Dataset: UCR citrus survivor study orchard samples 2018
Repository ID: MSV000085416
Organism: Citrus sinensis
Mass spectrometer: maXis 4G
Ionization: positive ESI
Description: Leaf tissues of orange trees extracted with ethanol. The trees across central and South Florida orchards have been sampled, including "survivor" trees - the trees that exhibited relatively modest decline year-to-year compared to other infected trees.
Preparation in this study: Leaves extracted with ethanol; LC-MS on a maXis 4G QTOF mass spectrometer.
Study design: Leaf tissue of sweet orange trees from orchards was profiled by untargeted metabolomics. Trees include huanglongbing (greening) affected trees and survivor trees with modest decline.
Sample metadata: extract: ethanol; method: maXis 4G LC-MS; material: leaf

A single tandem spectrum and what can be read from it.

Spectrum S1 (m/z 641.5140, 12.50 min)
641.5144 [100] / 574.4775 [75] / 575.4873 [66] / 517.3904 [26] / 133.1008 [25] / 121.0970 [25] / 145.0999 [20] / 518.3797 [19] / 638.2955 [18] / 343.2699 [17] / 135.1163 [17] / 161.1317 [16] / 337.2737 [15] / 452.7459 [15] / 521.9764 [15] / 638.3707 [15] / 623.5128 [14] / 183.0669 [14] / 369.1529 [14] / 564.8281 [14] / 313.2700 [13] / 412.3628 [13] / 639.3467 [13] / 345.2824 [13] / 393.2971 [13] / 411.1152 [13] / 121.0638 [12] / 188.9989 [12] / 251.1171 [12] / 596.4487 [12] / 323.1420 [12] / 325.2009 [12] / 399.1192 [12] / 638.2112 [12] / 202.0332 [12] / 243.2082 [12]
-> Best ion formula, uncertain: C41H69O5+.
